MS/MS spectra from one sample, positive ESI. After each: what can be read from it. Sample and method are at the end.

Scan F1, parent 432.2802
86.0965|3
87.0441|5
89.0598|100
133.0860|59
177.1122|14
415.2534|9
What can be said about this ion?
[M+NH4]+ of C18H38O10, probably Nonaethylene glycol, OCCOCCOCCOCCOCCOCCOCCOCCOCCO. Observed at 2.6 min.
Peak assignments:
  87.0441 C4H7O2+
  89.0598 C4H9O2+
  133.0860 C6H13O3+
  177.1122 C8H17O4+
  415.2534 C18H39O10+
Chance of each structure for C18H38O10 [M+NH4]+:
  88% Nonaethylene glycol, OCCOCCOCCOCCOCCOCCOCCOCCOCCO
  12% not listed

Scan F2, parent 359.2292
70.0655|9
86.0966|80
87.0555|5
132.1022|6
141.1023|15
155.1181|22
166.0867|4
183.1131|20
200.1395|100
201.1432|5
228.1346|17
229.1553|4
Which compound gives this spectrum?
Tentatively Asn-Leu-Ile, CCC(C)C(NC(=O)C(CC(C)C)NC(=O)C(N)CC(N)=O)C(=O)O or a related isomer (C16H30N4O5, [M+H]+). Class: Polypeptides. Observed at 2.6 min.
Peak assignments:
  70.0655 C4H8N+
  86.0966 C5H12N+
  87.0555 C3H7N2O+
  132.1022 C6H14NO2+
  141.1023 C7H13N2O+
  155.1181 C8H15N2O+
  183.1131 C9H15N2O2+
  200.1395 C9H18N3O2+
  228.1346 C10H18N3O3+

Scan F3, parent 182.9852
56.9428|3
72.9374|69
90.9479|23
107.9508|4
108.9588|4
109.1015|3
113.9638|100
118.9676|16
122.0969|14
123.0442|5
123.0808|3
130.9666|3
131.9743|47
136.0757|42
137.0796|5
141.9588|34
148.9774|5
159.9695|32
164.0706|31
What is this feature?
Likely inorganic or metal-containing ion. Observed at 2.6 min.

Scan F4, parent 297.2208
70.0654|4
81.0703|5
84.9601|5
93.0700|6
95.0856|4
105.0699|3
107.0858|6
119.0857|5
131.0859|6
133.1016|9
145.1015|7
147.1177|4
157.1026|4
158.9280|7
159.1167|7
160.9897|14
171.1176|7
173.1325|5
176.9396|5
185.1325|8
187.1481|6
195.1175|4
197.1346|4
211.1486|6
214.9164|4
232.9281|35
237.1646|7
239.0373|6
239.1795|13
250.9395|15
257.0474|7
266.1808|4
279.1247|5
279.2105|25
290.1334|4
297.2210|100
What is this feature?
Precursor loses H2O to 279.2105. Low-mass fragments fit 173.1325 C13H17+, 171.1176 C13H15+, 159.1167 C12H15+, 147.1177 C11H15+, 145.1015 C11H13+, 133.1016 C10H13+, 131.0859 C10H11+, 119.0857 C9H11+, 107.0858 C8H11+, 105.0699 C8H9+, 95.0856 C7H11+, 93.0700 C7H9+, 81.0703 C6H9+, 70.0654 C4H8N+. Observed at 2.6 min.

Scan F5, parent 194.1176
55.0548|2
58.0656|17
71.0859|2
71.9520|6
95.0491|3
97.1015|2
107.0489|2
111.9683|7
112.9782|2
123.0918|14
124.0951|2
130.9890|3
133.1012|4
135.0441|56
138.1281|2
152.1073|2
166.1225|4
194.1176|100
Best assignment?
Tentatively (4-carboxyphenyl)methyl-trimethylazanium, C[N+](C)(C)Cc1ccc(C(=O)O)cc1 or a related isomer (C11H16NO2, [M]+). Observed at 2.7 min.
Peak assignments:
  58.0656 C3H8N+
  95.0491 C6H7O+
  133.1012 C10H13+
  135.0441 C8H7O2+
  166.1225 C10H16NO+
  194.1176 C11H16NO2+ precursor
Chance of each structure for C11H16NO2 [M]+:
  45% (4-carboxyphenyl)methyl-trimethylazanium, C[N+](C)(C)Cc1ccc(C(=O)O)cc1
  6% (3-carboxyphenyl)methyl-trimethylazanium, C[N+](C)(C)Cc1cccc(C(=O)O)c1
  49% not listed

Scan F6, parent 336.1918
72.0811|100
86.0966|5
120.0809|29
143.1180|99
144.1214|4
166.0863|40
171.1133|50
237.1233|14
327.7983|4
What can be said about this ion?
Tentatively Ala-Val-Phe, CC(N)C(=O)NC(C(=O)NC(Cc1ccccc1)C(=O)O)C(C)C or a related isomer (C17H25N3O4, [M+H]+). Class: Polypeptides. Observed at 2.5 min.
Peak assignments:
  72.0811 C4H10N+
  86.0966 C5H12N+
  120.0809 C8H10N+
  143.1180 C7H15N2O+
  166.0863 C9H12NO2+
  171.1133 C8H15N2O2+
  237.1233 C12H17N2O3+
Chance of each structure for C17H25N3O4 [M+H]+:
  25% Ala-Val-Phe, CC(N)C(=O)NC(C(=O)NC(Cc1ccccc1)C(=O)O)C(C)C
  7% Val-Ala-Phe, CC(NC(=O)C(N)C(C)C)C(=O)NC(Cc1ccccc1)C(=O)O
  68% not listed

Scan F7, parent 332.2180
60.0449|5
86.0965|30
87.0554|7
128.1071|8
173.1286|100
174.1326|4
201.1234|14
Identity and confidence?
Tentatively Ser-Ile-Leu, CCC(C)C(NC(=O)C(N)CO)C(=O)NC(CC(C)C)C(=O)O or a related isomer (C15H29N3O5, [M+H]+). Observed at 2.6 min.
Peak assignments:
  60.0449 C2H6NO+
  86.0965 C5H12N+
  87.0554 C3H7N2O+
  128.1071 C7H14NO+
  173.1286 C8H17N2O2+
  201.1234 C9H17N2O3+
Chance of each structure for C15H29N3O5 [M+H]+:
  16% Ser-Ile-Ile, CCC(C)C(NC(=O)C(NC(=O)C(N)CO)C(C)CC)C(=O)O
  10% Ser-Ile-Leu, CCC(C)C(NC(=O)C(N)CO)C(=O)NC(CC(C)C)C(=O)O
  4% Ser-Leu-Leu, CC(C)CC(NC(=O)C(CC(C)C)NC(=O)C(N)CO)C(=O)O
  4% Ser-Leu-Ile, CCC(C)C(NC(=O)C(CC(C)C)NC(=O)C(N)CO)C(=O)O
  66% not listed

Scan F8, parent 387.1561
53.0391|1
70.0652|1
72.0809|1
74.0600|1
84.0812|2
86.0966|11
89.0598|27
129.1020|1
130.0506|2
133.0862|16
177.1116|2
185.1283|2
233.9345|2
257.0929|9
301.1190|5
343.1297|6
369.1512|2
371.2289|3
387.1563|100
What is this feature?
Low-mass fragments fit 133.0862 C6H13O3+, 130.0506 C5H8NO3+, 89.0598 C4H9O2+, 86.0966 C5H12N+, 84.0812 C5H10N+, 72.0809 C4H10N+. Candidate ion formulas, none certain: C20H23N2O6+, score 0.19. Observed at 2.4 min.

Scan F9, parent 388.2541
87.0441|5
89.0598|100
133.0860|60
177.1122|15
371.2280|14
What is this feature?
[M+NH4]+ of C16H34O9, probably Octaethylene glycol, OCCOCCOCCOCCOCCOCCOCCOCCO. Observed at 2.5 min.
Peak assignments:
  87.0441 C4H7O2+
  89.0598 C4H9O2+
  133.0860 C6H13O3+
  177.1122 C8H17O4+
  371.2280 C16H35O9+
Chance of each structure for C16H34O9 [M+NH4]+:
  90% Octaethylene glycol, OCCOCCOCCOCCOCCOCCOCCOCCO
  10% not listed

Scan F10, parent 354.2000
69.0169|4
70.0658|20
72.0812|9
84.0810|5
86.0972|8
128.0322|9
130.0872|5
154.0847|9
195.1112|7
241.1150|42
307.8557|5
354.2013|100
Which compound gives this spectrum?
Likely formula C15H29N3O5 ([M+Na]+, ion C15H29N3NaO5+). Observed at 2.6 min.
Peak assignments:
  70.0658 C4H8N+
  72.0812 C4H10N+
  84.0810 C5H10N+
  86.0972 C5H12N+
  128.0322 C3H7NNaO3+
  130.0872 C6H12NO2+
  154.0847 C6H13NNaO2+
  195.1112 C8H16N2NaO2+
  354.2013 C15H29N3NaO5+ precursor
Chance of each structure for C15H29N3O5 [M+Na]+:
  12% Ile-Ser-Ile, CCC(C)C(N)C(=O)NC(CO)C(=O)NC(C(=O)O)C(C)CC
  88% not listed

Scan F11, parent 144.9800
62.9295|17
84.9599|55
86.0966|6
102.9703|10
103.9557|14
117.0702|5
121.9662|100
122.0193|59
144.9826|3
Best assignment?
Likely inorganic or metal-containing ion. Observed at 2.7 min.

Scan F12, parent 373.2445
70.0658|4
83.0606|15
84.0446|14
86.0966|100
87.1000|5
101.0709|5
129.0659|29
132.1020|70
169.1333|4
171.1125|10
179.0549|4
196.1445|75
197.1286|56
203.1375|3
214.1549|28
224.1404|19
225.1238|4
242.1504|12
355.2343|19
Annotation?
Tentatively Gln-Leu-Ile, CCC(C)C(NC(=O)C(CC(C)C)NC(=O)C(N)CCC(N)=O)C(=O)O or a related isomer (C17H32N4O5, [M+H]+). Observed at 2.5 min.
Peak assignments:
  70.0658 C4H8N+
  83.0606 C4H7N2+
  84.0446 C4H6NO+
  86.0966 C5H12N+
  101.0709 C4H9N2O+
  129.0659 C5H9N2O2+
  132.1020 C6H14NO2+
  169.1333 C9H17N2O+
  171.1125 C8H15N2O2+
  196.1445 C10H18N3O+
  197.1286 C10H17N2O2+
  214.1549 C10H20N3O2+
  224.1404 C11H18N3O2+
  225.1238 C11H17N2O3+
  242.1504 C11H20N3O3+
  355.2343 C17H31N4O4+
Chance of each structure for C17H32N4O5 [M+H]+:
  13% Gln-Ile-Leu, CCC(C)C(NC(=O)C(N)CCC(N)=O)C(=O)NC(CC(C)C)C(=O)O
  12% Gln-Leu-Leu, CC(C)CC(NC(=O)C(CC(C)C)NC(=O)C(N)CCC(N)=O)C(=O)O
  8% Gln-Leu-Ile, CCC(C)C(NC(=O)C(CC(C)C)NC(=O)C(N)CCC(N)=O)C(=O)O
  6% Gln-Ile-Ile, CCC(C)C(NC(=O)C(NC(=O)C(N)CCC(N)=O)C(C)CC)C(=O)O
  61% not listed

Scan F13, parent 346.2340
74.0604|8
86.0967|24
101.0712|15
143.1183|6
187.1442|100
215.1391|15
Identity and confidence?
Tentatively Thr-Leu-Ile, CCC(C)C(NC(=O)C(CC(C)C)NC(=O)C(N)C(C)O)C(=O)O or a related isomer (C16H31N3O5, [M+H]+). Observed at 2.6 min.
Peak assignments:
  74.0604 C3H8NO+
  86.0967 C5H12N+
  101.0712 C4H9N2O+
  143.1183 C7H15N2O+
  187.1442 C9H19N2O2+
  215.1391 C10H19N2O3+
Chance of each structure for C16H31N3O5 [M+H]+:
  13% Thr-Ile-Ile, CCC(C)C(NC(=O)C(NC(=O)C(N)C(C)O)C(C)CC)C(=O)O
  7% Thr-Ile-Leu, CCC(C)C(NC(=O)C(N)C(C)O)C(=O)NC(CC(C)C)C(=O)O
  5% Thr-Leu-Ile, CCC(C)C(NC(=O)C(CC(C)C)NC(=O)C(N)C(C)O)C(=O)O
  75% not listed

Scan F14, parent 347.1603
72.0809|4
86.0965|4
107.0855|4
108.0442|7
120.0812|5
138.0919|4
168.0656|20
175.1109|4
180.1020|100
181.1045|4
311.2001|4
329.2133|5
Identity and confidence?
Best ion formula, uncertain: C18H23N2O5+. This scan alone may not settle the call. Observed at 2.5 min.
Peak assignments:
  108.0442 C6H6NO+
  120.0812 C8H10N+
  168.0656 C8H10NO3+
  180.1020 C10H14NO2+

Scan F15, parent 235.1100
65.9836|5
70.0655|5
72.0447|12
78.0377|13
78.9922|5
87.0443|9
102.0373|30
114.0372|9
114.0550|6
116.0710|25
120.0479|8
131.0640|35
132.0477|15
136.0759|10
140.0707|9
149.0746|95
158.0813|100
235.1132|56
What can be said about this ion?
Low-mass fragments fit 158.0813 C7H12NO3+, 116.0710 C5H10NO2+, 114.0550 C5H8NO2+, 87.0443 C4H7O2+, 72.0447 C3H6NO+, 70.0655 C4H8N+. Candidate ion formulas, none certain: C9H19N2O3S+, score 0.33. Observed at 2.4 min.

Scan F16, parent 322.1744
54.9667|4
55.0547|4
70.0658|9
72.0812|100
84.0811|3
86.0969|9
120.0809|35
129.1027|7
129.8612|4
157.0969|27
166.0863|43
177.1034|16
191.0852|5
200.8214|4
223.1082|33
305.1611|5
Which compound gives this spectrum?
[M+H]+ of C16H23N3O4; probably Val-Gly-Phe, CC(C)C(N)C(=O)NCC(=O)NC(Cc1ccccc1)C(=O)O or a near isomer. Class: Polypeptides. Observed at 2.5 min.
Peak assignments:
  55.0547 C4H7+
  70.0658 C4H8N+
  72.0812 C4H10N+
  86.0969 C5H12N+
  120.0809 C8H10N+
  129.1027 C6H13N2O+
  157.0969 C7H13N2O2+
  166.0863 C9H12NO2+
  177.1034 C10H13N2O+
  191.0852 C15H11+
  223.1082 C11H15N2O3+
Chance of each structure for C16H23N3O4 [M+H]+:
  73% Val-Gly-Phe, CC(C)C(N)C(=O)NCC(=O)NC(Cc1ccccc1)C(=O)O
  27% not listed

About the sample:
Organism: Rattus norvegicus
MS platform: Q Exactive
Preparation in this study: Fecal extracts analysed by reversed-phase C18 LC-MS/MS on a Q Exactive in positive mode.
Run details: material: feces; treatment: control diet; setting: normal light-dark cycle
Study: ONR Primary - Rat - fecal
